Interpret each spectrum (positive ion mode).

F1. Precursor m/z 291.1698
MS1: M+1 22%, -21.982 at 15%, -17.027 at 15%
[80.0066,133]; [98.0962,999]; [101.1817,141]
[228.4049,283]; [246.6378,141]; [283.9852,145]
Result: C16H23N2O3+; most likely C16H22N2O3 as [M+H]+. No structure assigned. Confidence 0.83. Retention time: 18.6 min. Collision energy 50.
Annotated peaks: m/z 98.0962 C6H12N+
Candidates for C16H22N2O3 [M+H]+, with the chance of each: ethyl piperidinoacetylaminobenzoate, CCOC(=O)c1ccc(NC(=O)CN2CCCCC2)cc1 (0.49); something else (0.51)

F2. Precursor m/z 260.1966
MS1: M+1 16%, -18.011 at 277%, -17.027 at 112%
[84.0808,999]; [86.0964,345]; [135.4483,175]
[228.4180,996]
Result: The ion is C12H26N3O3+. Likely class: Carboxylic acids and derivatives. Confidence 0.94. Retention time: 18.6 min. Collision energy 50.
Annotated peaks: m/z 86.0964 C5H12N+; m/z 84.0808 C5H10N+

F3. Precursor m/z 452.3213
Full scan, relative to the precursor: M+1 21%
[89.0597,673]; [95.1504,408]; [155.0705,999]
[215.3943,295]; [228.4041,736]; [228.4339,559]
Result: The ion is C22H46NO8+. A better scan would help confirm this. Some main peaks are unassigned, so the spectrum may be mixed. Retention time: 18.6 min. Collision energy 50.

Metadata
Mass spectrometer: Thermo Orbitrap Exploris 240
Run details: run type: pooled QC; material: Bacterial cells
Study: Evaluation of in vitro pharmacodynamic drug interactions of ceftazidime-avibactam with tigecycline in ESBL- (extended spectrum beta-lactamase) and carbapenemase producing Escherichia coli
